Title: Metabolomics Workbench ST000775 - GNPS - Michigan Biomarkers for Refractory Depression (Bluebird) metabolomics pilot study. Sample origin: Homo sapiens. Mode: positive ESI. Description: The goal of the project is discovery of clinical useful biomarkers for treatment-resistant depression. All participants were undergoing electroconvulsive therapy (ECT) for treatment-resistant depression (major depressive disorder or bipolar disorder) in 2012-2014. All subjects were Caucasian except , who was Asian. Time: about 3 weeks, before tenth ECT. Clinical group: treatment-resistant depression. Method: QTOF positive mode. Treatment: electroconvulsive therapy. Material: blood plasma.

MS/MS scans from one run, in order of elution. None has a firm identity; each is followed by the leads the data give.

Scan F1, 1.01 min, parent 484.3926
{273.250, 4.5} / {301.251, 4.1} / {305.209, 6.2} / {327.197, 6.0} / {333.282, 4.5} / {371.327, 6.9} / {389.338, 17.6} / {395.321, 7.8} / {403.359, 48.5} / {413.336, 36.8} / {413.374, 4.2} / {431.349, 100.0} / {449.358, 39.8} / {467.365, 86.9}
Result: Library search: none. No formula scored well. Precursor loses NH3 to 467.365, H2O + NH3 to 449.358.

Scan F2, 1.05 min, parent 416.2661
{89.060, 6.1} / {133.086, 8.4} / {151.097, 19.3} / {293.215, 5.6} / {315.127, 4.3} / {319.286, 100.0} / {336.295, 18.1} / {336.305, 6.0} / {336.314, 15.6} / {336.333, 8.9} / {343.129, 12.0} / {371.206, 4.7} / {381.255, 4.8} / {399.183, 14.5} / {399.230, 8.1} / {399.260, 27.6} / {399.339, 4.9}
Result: [M+NH4]+ of C18H38O7S; a weak lead is 2-[2-(2-dodecoxyethoxy)ethoxy]ethyl hydrogen sulfate, CCCCCCCCCCCCOCCOCCOCCOS(=O)(=O)O or something close to it. This scan alone may not settle the call.
Candidates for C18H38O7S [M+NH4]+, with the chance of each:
  56% 2-[2-(2-dodecoxyethoxy)ethoxy]ethyl hydrogen sulfate, CCCCCCCCCCCCOCCOCCOCCOS(=O)(=O)O
  44% not listed
Peak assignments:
  89.060 C4H9O2+
  133.086 C6H13O3+
  151.097 C6H15O4+
  293.215 C15H33O3S+ (loss of C3H9NO4)
  319.286 C18H39O4+ (loss of H3NO3S)

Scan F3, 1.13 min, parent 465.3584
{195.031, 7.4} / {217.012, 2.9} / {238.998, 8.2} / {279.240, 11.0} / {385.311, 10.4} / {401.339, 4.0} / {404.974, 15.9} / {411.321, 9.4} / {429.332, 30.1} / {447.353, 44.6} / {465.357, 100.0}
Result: Ion formula probably C28H49O5+. This scan alone may not settle the call.

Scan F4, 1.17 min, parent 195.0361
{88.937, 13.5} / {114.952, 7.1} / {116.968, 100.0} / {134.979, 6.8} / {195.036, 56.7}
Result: Likely inorganic or metal-containing ion.

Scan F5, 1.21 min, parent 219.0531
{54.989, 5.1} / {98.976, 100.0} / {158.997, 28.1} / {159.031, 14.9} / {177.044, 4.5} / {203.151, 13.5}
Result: Likely metal adduct ion.

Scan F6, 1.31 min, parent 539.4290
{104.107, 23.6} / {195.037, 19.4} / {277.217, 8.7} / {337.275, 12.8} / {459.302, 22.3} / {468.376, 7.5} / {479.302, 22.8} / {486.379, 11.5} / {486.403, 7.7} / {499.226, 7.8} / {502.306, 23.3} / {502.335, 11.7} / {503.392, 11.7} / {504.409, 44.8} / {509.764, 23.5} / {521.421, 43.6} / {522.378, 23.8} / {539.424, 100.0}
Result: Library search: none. No formula scored well. Precursor loses H2O to 521.421. Fragments with one fitting formula: 104.107 C5H14NO+.

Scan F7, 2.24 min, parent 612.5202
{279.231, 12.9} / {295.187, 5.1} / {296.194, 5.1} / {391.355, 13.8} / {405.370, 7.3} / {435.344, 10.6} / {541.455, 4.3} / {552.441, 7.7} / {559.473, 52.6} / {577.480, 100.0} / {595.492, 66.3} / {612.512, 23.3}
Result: C36H70NO6+; most likely C36H66O6 as [M+NH4]+. No structure assigned.
Peak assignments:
  279.231 C18H31O2+
  559.473 C36H63O4+ (loss of 2 H2O + NH3)
  577.480 C36H65O5+ (loss of H2O + NH3)
  595.492 C36H67O6+ (loss of NH3)

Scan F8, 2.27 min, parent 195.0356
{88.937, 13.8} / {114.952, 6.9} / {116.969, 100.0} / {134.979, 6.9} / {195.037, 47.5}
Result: Likely inorganic or metal-containing ion.

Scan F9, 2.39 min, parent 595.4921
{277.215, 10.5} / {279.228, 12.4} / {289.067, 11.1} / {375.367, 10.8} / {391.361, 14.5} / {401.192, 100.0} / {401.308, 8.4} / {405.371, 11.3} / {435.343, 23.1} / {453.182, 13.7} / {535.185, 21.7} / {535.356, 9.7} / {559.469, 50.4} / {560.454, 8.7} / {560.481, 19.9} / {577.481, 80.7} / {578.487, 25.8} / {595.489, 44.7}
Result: C36H67O6+; most likely C36H66O6 as [M+H]+. No structure assigned.

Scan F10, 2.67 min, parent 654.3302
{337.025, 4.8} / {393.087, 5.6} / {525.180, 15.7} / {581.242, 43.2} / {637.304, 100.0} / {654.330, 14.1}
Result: [M+NH4]+ of C33H50O8P2; best candidate, uncertain: CC(C)(C)c1ccc(OP2(=O)OCC3(CO2)COP(=O)(Oc2ccc(C(C)(C)C)cc2C(C)(C)C)OC3)c(C(C)(C)C)c1.
Candidates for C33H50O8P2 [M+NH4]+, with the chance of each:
  63% CC(C)(C)c1ccc(OP2(=O)OCC3(CO2)COP(=O)(Oc2ccc(C(C)(C)C)cc2C(C)(C)C)OC3)c(C(C)(C)C)c1
  37% not listed
Peak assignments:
  393.087 C15H23O8P2+
  525.180 C25H35O8P2+ (loss of C8H19N)
  581.242 C29H43O8P2+ (loss of C4H11N)
  637.304 C33H51O8P2+ (loss of NH3)
  654.330 C33H54NO8P2+ (precursor)

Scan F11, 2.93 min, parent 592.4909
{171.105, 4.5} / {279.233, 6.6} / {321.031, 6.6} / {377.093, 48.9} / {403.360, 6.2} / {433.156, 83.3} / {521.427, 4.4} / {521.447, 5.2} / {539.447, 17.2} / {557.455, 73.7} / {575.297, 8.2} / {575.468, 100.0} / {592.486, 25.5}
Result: C36H66NO5+; most likely C36H62O5 as [M+NH4]+. No structure assigned.
Peak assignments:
  279.233 C18H31O2+
  403.360 C27H47O2+ (loss of C9H19NO3)
  539.447 C36H59O3+ (loss of 2 H2O + NH3)
  557.455 C36H61O4+ (loss of H2O + NH3)
  575.468 C36H63O5+ (loss of NH3)

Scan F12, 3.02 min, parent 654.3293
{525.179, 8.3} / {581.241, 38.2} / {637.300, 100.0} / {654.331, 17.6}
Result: Ion formula probably C33H54NO8P2+.

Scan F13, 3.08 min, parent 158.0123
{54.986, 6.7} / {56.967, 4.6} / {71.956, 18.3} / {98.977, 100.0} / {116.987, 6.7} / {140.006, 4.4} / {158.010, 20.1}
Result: Likely inorganic or metal-containing ion.

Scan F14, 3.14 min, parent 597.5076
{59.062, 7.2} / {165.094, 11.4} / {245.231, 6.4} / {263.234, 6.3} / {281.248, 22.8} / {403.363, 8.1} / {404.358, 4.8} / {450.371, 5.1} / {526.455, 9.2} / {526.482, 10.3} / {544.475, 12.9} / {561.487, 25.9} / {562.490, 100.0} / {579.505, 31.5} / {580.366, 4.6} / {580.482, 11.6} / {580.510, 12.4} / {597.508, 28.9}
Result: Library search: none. No formula scored well. Precursor loses NH3 to 580.482, 2 H2O to 561.487.

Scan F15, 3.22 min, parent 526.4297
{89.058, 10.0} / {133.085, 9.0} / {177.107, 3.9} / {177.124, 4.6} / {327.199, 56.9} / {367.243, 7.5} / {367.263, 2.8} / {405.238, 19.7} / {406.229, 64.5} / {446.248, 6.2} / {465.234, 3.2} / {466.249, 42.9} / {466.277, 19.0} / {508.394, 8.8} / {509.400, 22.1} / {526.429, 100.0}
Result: Ion formula C27H60NO8+; adduct and structure open. This scan alone may not settle the call.

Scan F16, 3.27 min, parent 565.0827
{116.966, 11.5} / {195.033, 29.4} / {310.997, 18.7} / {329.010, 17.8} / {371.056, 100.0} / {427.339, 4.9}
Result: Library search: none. Ranked ion formulas (unconfirmed): C16H27N2O16P2+ (94% of fragment height).

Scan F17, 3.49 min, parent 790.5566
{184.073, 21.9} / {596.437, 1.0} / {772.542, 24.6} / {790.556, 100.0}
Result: Ion formula probably C42H81NO10P+.

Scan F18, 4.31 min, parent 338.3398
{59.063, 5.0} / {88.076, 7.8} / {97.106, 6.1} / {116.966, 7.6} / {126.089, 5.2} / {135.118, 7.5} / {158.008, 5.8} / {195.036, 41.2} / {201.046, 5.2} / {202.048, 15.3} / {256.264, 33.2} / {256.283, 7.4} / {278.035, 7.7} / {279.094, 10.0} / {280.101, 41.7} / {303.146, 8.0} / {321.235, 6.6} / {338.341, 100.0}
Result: Ion formula probably C22H44NO+. This scan alone may not settle the call.

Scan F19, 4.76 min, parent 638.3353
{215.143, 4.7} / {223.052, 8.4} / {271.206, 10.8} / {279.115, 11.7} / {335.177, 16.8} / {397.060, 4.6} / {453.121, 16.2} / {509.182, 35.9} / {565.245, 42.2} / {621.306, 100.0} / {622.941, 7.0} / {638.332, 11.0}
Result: Ion formula C33H54NO7P2+; adduct and structure open. Another ion of the same compound would help confirm this.

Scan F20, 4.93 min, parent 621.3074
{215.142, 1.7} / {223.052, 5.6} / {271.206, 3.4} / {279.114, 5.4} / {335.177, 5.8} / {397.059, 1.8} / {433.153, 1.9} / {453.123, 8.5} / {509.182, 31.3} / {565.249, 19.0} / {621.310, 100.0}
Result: C33H51O7P2+; most likely C33H50O7P2 as [M+H]+. No structure assigned. Class: Benzene and substituted derivatives.
Candidates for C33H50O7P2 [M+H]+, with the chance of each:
  30% CC(C)(C)c1ccc(OP2OCC3(CO2)COP(=O)(Oc2ccc(C(C)(C)C)cc2C(C)(C)C)OC3)c(C(C)(C)C)c1
  4% CC(C)(C)c1ccc(OP2(=O)OCC3(CO2)COP(=O)(c2ccc(C(C)(C)C)cc2C(C)(C)C)OC3)c(C(C)(C)C)c1 (in silico)
  66% not listed
Peak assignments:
  215.142 C15H19O+
  223.052 C11H12O3P+
  271.206 C19H27O+
  397.059 C17H19O7P2+
  433.153 C19H31O7P2+ (loss of C14H20)
  453.123 C21H27O7P2+ (loss of C12H24)
  565.249 C29H43O7P2+ (loss of C4H8)
  621.310 C33H51O7P2+ (precursor)

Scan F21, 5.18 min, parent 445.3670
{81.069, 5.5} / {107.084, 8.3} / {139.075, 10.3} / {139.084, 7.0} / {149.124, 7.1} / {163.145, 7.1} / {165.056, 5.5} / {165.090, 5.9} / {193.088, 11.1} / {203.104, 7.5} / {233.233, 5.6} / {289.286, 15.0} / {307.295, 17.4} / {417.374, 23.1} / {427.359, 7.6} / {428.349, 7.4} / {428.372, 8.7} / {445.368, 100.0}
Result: Ion formula C29H49O3+; adduct and structure open. This scan alone may not settle the call.

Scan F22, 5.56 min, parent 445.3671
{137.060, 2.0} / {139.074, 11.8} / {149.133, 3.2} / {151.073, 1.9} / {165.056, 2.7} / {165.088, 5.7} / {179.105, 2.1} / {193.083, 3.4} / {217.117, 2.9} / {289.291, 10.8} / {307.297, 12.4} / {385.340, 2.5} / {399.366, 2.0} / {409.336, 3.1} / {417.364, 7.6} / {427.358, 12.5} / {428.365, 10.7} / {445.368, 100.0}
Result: Ion formula C29H49O3+; adduct and structure open.

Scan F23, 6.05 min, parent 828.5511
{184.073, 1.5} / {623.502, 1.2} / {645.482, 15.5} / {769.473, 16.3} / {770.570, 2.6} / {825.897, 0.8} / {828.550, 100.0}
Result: Ion formula C46H80NNaO8P+; adduct and structure open.

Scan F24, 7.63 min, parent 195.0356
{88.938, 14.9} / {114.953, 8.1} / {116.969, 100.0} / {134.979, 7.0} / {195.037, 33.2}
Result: Likely inorganic or metal-containing ion.

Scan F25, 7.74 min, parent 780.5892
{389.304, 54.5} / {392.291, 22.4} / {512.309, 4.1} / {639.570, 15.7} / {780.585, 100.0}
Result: Tentatively the lipid PE O-40:5 (C45H82NO7P, [M+H]+).
Peak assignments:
  389.304 C25H41O3+
  392.291 C20H43NO4P+
  639.570 C43H75O3+ (loss of C2H8NO4P)
  780.585 C45H83NO7P+ (precursor)
